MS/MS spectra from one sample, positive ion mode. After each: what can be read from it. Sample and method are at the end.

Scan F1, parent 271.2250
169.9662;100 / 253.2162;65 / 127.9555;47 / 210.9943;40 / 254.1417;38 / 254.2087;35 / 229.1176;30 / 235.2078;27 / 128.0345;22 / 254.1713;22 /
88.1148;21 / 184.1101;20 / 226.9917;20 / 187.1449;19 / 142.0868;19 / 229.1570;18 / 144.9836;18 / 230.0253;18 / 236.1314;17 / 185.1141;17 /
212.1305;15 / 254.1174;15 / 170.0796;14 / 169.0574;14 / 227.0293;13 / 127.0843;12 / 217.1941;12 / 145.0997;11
Precursor loses H2O to 253.2162, 3 H2O to 217.1941. No formula scored well. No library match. Elutes at 14.3 min.

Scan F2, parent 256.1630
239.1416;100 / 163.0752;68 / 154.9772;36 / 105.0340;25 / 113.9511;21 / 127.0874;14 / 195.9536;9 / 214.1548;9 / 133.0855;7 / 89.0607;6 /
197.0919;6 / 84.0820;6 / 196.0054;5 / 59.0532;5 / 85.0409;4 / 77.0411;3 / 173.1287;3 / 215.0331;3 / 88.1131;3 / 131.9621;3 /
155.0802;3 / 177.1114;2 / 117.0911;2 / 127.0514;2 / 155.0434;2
Fragments with one fitting formula: 89.0607 C4H9O2+. No formula scored well. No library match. Elutes at 14.4 min.

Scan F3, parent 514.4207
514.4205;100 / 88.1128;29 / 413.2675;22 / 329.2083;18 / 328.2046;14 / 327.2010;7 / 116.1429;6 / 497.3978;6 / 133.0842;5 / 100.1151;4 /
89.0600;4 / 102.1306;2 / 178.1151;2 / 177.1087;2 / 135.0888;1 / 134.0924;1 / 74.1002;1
Fragments with one fitting formula: 116.1429 C7H18N+, 89.0600 C4H9O2+, 88.1128 C5H14N+. No formula scored well. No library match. Elutes at 15.3 min.

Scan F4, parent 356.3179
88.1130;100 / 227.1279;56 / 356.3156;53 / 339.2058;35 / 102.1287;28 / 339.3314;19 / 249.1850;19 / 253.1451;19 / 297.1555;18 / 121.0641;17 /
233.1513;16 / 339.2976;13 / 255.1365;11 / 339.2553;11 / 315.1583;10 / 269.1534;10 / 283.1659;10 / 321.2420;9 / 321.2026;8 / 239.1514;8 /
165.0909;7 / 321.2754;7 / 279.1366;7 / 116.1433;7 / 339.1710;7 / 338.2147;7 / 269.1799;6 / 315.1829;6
Fragments with one fitting formula: 116.1433 C7H18N+, 102.1287 C6H16N+, 88.1130 C5H14N+. No formula scored well. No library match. Elutes at 15.7 min.

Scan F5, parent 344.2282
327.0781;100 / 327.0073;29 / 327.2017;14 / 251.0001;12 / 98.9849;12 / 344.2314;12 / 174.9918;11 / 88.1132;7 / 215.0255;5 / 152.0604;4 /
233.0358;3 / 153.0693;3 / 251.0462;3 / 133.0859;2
Best ion formula, uncertain: C14H34NO8+. This spectrum alone may not be enough to confirm it. Much of the strong signal is not assigned to this ion. Elutes at 16.7 min.

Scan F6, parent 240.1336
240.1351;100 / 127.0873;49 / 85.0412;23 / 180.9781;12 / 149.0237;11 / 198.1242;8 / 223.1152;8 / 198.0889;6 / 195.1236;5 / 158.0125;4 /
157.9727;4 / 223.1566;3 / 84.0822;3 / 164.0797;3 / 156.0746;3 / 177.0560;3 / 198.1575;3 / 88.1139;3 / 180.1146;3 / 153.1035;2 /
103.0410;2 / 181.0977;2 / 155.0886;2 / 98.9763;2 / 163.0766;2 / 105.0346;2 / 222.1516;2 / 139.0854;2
Precursor loses C2H2O to 198.1242. Fragments with one fitting formula: 127.0873 C6H11N2O+. No formula scored well. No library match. Elutes at 17.0 min.

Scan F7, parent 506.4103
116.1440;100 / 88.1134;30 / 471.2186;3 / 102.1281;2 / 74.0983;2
Fragments with one fitting formula: 116.1440 C7H18N+. Ranked ion formulas (unconfirmed): C33H52N3O+, score 0.23. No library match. Elutes at 17.7 min.

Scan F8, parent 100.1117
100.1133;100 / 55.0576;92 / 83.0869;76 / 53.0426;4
Best ion formula, uncertain: C6H14N+. A better scan would help confirm this. Elutes at 18.0 min.

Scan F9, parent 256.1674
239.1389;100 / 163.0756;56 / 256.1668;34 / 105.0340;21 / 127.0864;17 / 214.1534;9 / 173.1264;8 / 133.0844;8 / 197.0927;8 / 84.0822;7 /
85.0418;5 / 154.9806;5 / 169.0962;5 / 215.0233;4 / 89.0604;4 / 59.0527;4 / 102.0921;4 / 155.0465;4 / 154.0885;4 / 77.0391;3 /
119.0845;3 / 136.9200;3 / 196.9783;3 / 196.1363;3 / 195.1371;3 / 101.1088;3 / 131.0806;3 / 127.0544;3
Best ion formula, uncertain: C12H22N3O3+. Elutes at 18.0 min.
Peak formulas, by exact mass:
  105.0340 = C7H5O+
  127.0864 = C6H11N2O+
  163.0756 = C10H11O2+ loss of C2H11N3O
  197.0927 = C9H13N2O3+ loss of C3H9N
  239.1389 = C12H19N2O3+ loss of NH3
  256.1668 = precursor

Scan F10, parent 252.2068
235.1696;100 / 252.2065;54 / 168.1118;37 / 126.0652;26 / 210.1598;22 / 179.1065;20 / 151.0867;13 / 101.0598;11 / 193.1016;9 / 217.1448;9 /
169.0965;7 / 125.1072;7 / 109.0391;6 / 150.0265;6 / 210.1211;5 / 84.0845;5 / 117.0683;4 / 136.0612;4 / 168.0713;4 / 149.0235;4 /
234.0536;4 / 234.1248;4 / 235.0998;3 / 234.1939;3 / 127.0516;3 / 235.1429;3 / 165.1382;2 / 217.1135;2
Precursor loses C3H6 to 210.1598. Fragments with one fitting formula: 125.1072 C7H13N2+, 109.0391 C5H5N2O+. No formula scored well. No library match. Elutes at 18.1 min.

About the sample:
Organism: Homo sapiens
Run details: clinical group: Sudden Infant Death Syndrome; method: positive mode; material: postmortem serum
Title: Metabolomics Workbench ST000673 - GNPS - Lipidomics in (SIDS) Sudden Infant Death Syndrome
Keywords: Metabolomics Workbench, ST000673, MS analysis
